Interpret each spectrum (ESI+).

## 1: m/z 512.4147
89.0592=999[C4H9O2+] 133.0855=512[C6H13O3+] 177.1122=55[C8H17O4+] 256.2632=497[C16H34NO+] 283.2631=450
Annotation: Tentative composition C26H58NO8+. Estimated probability 0.89. Observed at 14.7 min.

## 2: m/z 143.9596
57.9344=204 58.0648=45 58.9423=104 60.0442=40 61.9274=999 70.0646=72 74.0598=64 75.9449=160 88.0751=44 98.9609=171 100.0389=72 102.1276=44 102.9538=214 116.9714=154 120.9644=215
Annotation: Likely inorganic or metal-containing ion. Estimated probability 0.80. Observed at 14.7 min.

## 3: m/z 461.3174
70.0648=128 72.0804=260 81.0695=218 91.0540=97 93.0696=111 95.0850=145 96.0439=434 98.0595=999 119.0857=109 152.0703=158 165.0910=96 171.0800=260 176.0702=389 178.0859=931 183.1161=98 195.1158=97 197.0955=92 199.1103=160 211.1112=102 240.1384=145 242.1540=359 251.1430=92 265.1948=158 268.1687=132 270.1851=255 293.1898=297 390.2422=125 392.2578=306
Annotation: Fragments with one fitting formula: 165.0910 C10H13O2+, 152.0703 C8H10NO2+, 119.0857 C9H11+, 98.0595 C5H8NO+, 96.0439 C5H6NO+, 95.0850 C7H11+, 93.0696 C7H9+, 91.0540 C7H7+, 81.0695 C6H9+, 72.0804 C4H10N+, 70.0648 C4H8N+. Tentative formulas, best first: C30H41N2O2+, score 0.27. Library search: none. Observed at 14.4 min.

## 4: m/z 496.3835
71.0855=61[C5H11+] 73.0285=209[C3H5O2+] 87.0442=121[C4H7O2+] 89.0599=999[C4H9O2+] 103.0393=260[C4H7O3+] 131.0708=53[C6H11O3+] 133.0864=463[C6H13O3+] 177.1125=56 197.1910=45
Annotation: Likely formula C25H50O8 ([M+NH4]+, ion C25H54NO8+). Likely class: Carboxylic acids and derivatives. This scan alone may not settle the call. Estimated probability 0.87. Observed at 14.7 min.

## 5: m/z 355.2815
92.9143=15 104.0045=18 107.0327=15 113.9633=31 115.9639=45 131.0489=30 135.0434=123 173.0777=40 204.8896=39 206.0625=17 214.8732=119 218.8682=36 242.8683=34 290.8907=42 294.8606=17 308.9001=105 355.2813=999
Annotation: Tentative composition C19H40NaO4+. This ion alone may not settle the call. Observed at 14.4 min.

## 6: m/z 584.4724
81.0699=87[C6H9+] 87.0442=190[C4H7O2+] 89.0599=999[C4H9O2+] 93.0700=104[C7H9+] 95.0493=56[C6H7O+] 95.0859=80[C7H11+] 103.0392=185[C4H7O3+] 105.0703=78[C8H9+] 107.0858=78[C8H11+] 119.0860=130[C9H11+] 121.1015=97[C9H13+] 131.0708=60[C6H11O3+] 131.0860=75[C10H11+] 133.0864=454[C6H13O3+] 133.1014=138[C10H13+] 145.1019=190 147.1172=69[C11H15+] 157.1016=104[C12H13+] 159.1178=89 171.1178=62 173.1334=73 177.1128=65 183.1183=83 185.1335=83 195.1167=61[C15H15+] 197.1906=57 207.1183=65 209.1341=88
Annotation: [M+NH4]+ of C30H62O9; a weak lead is CCCCCCCCCCCCCCOCCOCCOCCOCCOCCOCCOCCOCCO or something close to it. Likely class: Organooxygen compounds. This scan alone may not settle the call. Estimated probability 0.53. Observed at 14.6 min.
Chance of each structure for C30H62O9 [M+NH4]+: CCCCCCCCCCCCCCOCCOCCOCCOCCOCCOCCOCCOCCO, p=0.53 | CCCCCCCCCCCCOCC(C)OCC(C)OCCOCCOCCOCCOCCOCCO, p=0.05 | other, p=0.42

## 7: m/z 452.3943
72.0806=45 87.0437=157[C4H7O2+] 89.0593=999 98.0595=170 103.0385=205[C4H7O3+] 121.0861=66[C5H13O3+] 131.0699=85[C6H11O3+] 133.0855=516 155.0699=73[C8H11O3+] 175.1112=50[C12H15O+] 177.1121=48 195.1222=51[C8H19O5+] 239.1483=72[C10H23O6+]
Annotation: [M+NH4]+ of C24H50O6; a weak lead is CCCCCCCCCCCCCCOCCOCCOCCOCCOCCO or something close to it. Estimated probability 0.52. Observed at 14.6 min.
Chance of each structure for C24H50O6 [M+NH4]+: CCCCCCCCCCCCCCOCCOCCOCCOCCOCCO, p=0.52 | other, p=0.48

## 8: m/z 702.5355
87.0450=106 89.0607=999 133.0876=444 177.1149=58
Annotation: Tentative composition C35H76NO12+. Observed at 14.6 min.

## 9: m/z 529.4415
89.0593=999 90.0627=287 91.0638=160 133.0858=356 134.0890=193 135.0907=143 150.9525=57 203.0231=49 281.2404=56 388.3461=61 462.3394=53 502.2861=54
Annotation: Fragments with one fitting formula: 135.0907 C8H11N2+, 133.0858 C6H13O3+, 89.0593 C4H9O2+. No confident formula. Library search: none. Observed at 14.4 min.

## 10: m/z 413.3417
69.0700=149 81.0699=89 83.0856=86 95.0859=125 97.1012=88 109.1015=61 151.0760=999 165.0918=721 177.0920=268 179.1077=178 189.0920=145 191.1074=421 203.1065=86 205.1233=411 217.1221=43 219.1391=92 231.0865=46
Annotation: Fragments with one fitting formula: 109.1015 C8H13+, 97.1012 C7H13+, 95.0859 C7H11+, 83.0856 C6H11+, 81.0699 C6H9+, 69.0700 C5H9+. No confident formula. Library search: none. Observed at 14.5 min.

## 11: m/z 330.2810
67.0539=499[C5H7+] 69.0695=98[C5H9+] 70.0648=221[C4H8N+] 72.0804=999[C4H10N+] 79.0538=242[C6H7+] 81.0695=490[C6H9+] 91.0538=146[C7H7+] 93.0695=273[C7H9+] 95.0851=384[C7H11+] 98.0597=822[C5H8NO+] 105.0694=104[C8H9+] 107.0851=173[C8H11+] 109.1007=152[C8H13+] 119.0850=108[C9H11+] 121.1008=127[C9H13+] 124.0753=266[C7H10NO+] 126.0908=69[C7H12NO+] 133.1007=110[C10H13+] 135.1164=78[C10H15+] 139.0990=69 147.1164=72[C11H15+] 152.1066=140[C9H14NO+]
Annotation: A weak lead: FA 18:4 amide of pyrrolidine, C22H35NO, [M+H]+. Estimated probability 0.78. Observed at 14.4 min.

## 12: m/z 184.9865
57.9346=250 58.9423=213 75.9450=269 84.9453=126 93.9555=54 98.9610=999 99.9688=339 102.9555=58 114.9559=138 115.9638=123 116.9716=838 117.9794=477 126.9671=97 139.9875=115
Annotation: Likely inorganic or metal-containing ion. Estimated probability 0.80. Observed at 14.8 min.

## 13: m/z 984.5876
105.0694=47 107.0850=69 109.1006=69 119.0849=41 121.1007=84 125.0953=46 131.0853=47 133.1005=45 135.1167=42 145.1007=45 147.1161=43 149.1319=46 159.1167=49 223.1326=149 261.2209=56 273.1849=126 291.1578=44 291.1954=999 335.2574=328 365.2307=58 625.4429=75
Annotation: Fragments with one fitting formula: 121.1007 C9H13+, 109.1006 C8H13+, 107.0850 C8H11+. No confident formula. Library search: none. Observed at 14.6 min.

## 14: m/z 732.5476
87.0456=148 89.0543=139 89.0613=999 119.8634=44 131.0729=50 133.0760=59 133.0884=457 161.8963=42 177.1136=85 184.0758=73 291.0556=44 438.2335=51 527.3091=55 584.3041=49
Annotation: Tentative composition C36H78NO13+. The call may need more than this one scan. Some main peaks are unassigned, so the spectrum may be mixed. Observed at 14.5 min.

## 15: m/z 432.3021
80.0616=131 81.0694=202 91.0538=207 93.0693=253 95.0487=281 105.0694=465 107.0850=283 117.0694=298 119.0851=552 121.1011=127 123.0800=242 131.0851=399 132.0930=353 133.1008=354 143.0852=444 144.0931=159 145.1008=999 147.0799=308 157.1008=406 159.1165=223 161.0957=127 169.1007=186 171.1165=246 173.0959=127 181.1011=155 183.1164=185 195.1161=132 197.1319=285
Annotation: Fragments with one fitting formula: 171.1165 C13H15+, 169.1007 C13H13+, 159.1165 C12H15+, 157.1008 C12H13+, 145.1008 C11H13+, 143.0852 C11H11+, 133.1008 C10H13+, 131.0851 C10H11+, 123.0800 C8H11O+, 121.1011 C9H13+, 119.0851 C9H11+, 117.0694 C9H9+, 107.0850 C8H11+, 105.0694 C8H9+, 95.0487 C6H7O+, 93.0693 C7H9+, 91.0538 C7H7+, 81.0694 C6H9+. Tentative formulas, best first: C28H38N3O+, score 0.27. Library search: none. Observed at 14.6 min.

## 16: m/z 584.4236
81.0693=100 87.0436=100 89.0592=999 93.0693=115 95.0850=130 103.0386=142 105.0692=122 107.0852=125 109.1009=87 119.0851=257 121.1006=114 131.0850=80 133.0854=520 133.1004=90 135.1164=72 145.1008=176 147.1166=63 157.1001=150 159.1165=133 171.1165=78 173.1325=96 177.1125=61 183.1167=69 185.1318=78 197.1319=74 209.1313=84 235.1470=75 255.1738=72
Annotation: Fragments with one fitting formula: 173.1325 C13H17+, 171.1165 C13H15+, 159.1165 C12H15+, 157.1001 C12H13+, 147.1166 C11H15+, 145.1008 C11H13+, 135.1164 C10H15+, 133.1004 C10H13+, 133.0854 C6H13O3+, 131.0850 C10H11+, 121.1006 C9H13+, 119.0851 C9H11+, 109.1009 C8H13+, 107.0852 C8H11+, 105.0692 C8H9+, 103.0386 C4H7O3+, 95.0850 C7H11+, 93.0693 C7H9+, 89.0592 C4H9O2+, 87.0436 C4H7O2+, 81.0693 C6H9+. No confident formula. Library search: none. Observed at 14.6 min.

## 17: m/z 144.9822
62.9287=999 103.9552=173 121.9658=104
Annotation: Likely inorganic or metal-containing ion. Estimated probability 0.80. Observed at 14.7 min.

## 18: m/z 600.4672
89.0593=999[C4H9O2+] 93.0695=121[C7H9+] 95.0851=99[C7H11+] 105.0695=109[C8H9+] 107.0851=129[C8H11+] 119.0852=155[C9H11+] 121.1008=176[C9H13+] 133.0856=435[C6H13O3+] 133.1007=140[C10H13+] 143.0852=98[C11H11+] 145.1008=222[C11H13+] 147.0801=122[C10H11O+] 157.1007=233[C12H13+] 159.1163=160[C12H15+] 161.0957=106[C11H13O+] 163.1112=122[C11H15O+] 165.0907=302[C10H13O2+] 171.1165=154[C13H15+] 175.1116=110[C12H15O+] 185.1322=131[C14H17+] 203.1429=179[C14H19O+] 221.1537=299[C14H21O2+] 233.1537=114[C15H21O2+] 255.1742=100[C18H23O+] 303.1955=100[C19H27O3+] 325.2162=103[C22H29O2+] 352.2395=160 365.2463=138
Annotation: Likely Polidocanol, CCCCCCCCCCCCOCCOCCOCCOCCOCCOCCOCCOCCOCCO or a close isomer (C30H62O10, [M+NH4]+). This scan alone may not settle the call. Estimated probability 0.71. Observed at 14.4 min.
Chance of each structure for C30H62O10 [M+NH4]+: Polidocanol, CCCCCCCCCCCCOCCOCCOCCOCCOCCOCCOCCOCCOCCO, p=0.71 | other, p=0.29

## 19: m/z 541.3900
79.0539=979[C6H7+] 81.0695=674[C6H9+] 83.0488=128[C5H7O+] 83.0852=73[C6H11+] 89.0593=133 91.0539=622[C7H7+] 93.0695=999[C7H9+] 95.0488=295[C6H7O+] 95.0851=628[C7H11+] 105.0695=437[C8H9+] 107.0851=392[C8H11+] 109.0645=79[C7H9O+] 109.1009=166[C8H13+] 117.0695=124[C9H9+] 119.0852=343[C9H11+] 121.1008=337[C9H13+] 123.0800=79[C8H11O+] 129.0694=182[C10H9+] 131.0851=142[C10H11+] 133.1009=229[C10H13+] 135.1165=181[C10H15+] 143.0853=104[C11H11+] 145.1008=205[C11H13+] 147.1165=475[C11H15+] 159.1163=72[C12H15+] 161.1320=163[C12H17+] 171.1167=269[C13H15+] 207.1376=85[C13H19O2+]
Annotation: Tentative composition C34H53O5+. Observed at 14.7 min.

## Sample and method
Organism or sample type: Piper arboreum
Sample: method: Orbitrap ID-X, LC-MS/MS
Title: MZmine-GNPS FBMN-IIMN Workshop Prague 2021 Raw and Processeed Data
